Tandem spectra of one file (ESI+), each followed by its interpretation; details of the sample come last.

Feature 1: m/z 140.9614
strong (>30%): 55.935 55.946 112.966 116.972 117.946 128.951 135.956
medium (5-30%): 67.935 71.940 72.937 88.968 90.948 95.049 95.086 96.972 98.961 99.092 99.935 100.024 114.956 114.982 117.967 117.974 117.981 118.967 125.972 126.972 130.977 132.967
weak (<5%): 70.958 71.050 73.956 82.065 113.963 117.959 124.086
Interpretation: Reads as inorganic or metal-containing ion. (p = 0.80). Elutes at 7.1 min.

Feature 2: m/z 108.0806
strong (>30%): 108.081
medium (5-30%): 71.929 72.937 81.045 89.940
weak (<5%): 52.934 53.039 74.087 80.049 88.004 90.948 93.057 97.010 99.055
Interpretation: Tentative composition C7H10N+. Possibly formed in the source. Elutes at 7.1 min.

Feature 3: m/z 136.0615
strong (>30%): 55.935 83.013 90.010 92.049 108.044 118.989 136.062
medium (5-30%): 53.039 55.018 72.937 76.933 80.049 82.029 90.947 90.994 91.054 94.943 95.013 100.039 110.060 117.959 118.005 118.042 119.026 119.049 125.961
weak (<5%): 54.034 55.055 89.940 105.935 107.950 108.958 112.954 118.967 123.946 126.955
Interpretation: Tentative composition C5H6N5+. Much of the strong signal is not assigned to this ion. Elutes at 7.2 min.

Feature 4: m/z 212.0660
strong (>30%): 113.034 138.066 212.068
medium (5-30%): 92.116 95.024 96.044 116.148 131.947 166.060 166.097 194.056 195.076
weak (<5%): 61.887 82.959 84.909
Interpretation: Ion C8H10N3O4+, likely [M+H]+ of C8H9N3O4; structure open. (p = 0.84). Elutes at 7.2 min.
Peaks: m/z 95.024 C4H3N2O+ | m/z 96.044 C5H6NO+ | m/z 113.034 C4H5N2O2+ loss of C4H5NO2 | m/z 138.066 C6H8N3O+ loss of C2H2O3 | m/z 166.060 C7H8N3O2+ loss of CH2O2 | m/z 194.056 C8H8N3O3+ loss of H2O | m/z 212.068 C8H10N3O4+ precursor

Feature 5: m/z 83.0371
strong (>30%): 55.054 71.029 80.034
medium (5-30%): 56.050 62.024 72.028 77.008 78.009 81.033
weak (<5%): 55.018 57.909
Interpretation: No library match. No confident formula. Elutes at 7.5 min.

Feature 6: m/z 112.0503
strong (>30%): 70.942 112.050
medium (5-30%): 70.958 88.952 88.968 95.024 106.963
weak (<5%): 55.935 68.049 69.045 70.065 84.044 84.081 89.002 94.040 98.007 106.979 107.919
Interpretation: Ion C4H6N3O+, likely [M+H]+ of C4H5N3O; structure open. Elutes at 7.5 min.

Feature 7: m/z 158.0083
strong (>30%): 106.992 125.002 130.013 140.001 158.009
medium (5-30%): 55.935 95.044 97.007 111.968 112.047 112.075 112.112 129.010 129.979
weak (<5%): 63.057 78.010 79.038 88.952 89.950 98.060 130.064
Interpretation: The ion is C7H6ClO2+. The selected precursor is its M+1 isotope peak. Elutes at 7.5 min.

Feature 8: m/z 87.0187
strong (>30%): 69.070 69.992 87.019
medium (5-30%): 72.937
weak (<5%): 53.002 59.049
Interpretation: The ion is C2H3N2O2+. Possibly formed in the source. Elutes at 7.5 min.

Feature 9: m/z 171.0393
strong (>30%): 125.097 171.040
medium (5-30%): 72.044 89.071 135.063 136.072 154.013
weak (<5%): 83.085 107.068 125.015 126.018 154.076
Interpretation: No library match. No confident formula. Mass differences fit HCl to 135.063. Low-mass fragments fit 154.013 C6H4NO4+, 72.044 C3H6NO+. Elutes at 7.5 min.

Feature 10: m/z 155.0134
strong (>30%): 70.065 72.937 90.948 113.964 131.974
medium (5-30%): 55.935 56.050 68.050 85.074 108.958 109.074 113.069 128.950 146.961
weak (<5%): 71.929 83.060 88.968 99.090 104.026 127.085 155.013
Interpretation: Tentative composition C4H9Cl2N2+. Possibly formed in the source. Much of the strong signal is not assigned to this ion. Elutes at 7.6 min.

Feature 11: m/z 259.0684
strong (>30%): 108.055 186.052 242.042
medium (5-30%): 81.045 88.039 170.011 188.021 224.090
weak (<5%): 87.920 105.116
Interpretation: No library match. No confident formula. Mass differences fit NH3 to 242.042. Low-mass fragments fit 108.055 C5H6N3+, 88.039 C3H6NO2+, 81.045 C4H5N2+. Elutes at 7.6 min.

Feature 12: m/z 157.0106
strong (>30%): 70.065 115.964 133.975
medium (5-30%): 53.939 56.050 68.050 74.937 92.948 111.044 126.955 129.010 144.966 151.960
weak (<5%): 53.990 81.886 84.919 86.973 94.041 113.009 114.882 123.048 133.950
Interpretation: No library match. No confident formula. Elutes at 7.6 min.

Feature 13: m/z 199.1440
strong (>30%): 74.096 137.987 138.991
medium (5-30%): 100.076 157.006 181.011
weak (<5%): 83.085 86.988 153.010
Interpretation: The ion is C10H19N2O2+. A better scan would help confirm this. Elutes at 7.6 min.

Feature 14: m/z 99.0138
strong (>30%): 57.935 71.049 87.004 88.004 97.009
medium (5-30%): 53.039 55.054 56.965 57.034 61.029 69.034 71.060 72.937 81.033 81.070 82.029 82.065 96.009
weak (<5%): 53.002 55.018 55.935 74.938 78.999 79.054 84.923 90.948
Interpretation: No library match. No confident formula. Low-mass fragments fit 53.039 C4H5+. Elutes at 7.7 min.

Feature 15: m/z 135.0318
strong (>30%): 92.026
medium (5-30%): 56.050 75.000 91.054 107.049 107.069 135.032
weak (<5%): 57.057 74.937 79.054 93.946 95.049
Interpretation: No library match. No confident formula. Mass differences fit HNCO to 92.026. Low-mass fragments fit 56.050 C3H6N+. Elutes at 7.7 min.

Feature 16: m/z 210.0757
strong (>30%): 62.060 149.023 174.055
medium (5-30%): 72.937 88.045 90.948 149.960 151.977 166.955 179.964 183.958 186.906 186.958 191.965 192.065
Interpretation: Ion C10H12NO4+, likely [M+H]+ of C10H11NO4; structure open. Class: Benzene and substituted derivatives. A better scan would help confirm this. (p = 0.93). Elutes at 7.9 min.
Peaks: m/z 62.060 C2H8NO+ | m/z 149.023 C8H5O3+ loss of C2H7NO | m/z 174.055 C10H8NO2+ loss of 2 H2O | m/z 192.065 C10H10NO3+ loss of H2O
Ranked candidates for C10H11NO4 [M+H]+: 2-(2-aminoethoxycarbonyl)benzoic acid, NCCOC(=O)c1ccccc1C(=O)O 19% | 2-(2-hydroxyethylcarbamoyl)benzoic acid, O=C(O)c1ccccc1C(=O)NCCO 19% | other 62%

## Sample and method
Organism: Homo sapiens
Sample: material: plasma; method: LC-MS/MS positive, data-dependent MS2 setting IE2
Data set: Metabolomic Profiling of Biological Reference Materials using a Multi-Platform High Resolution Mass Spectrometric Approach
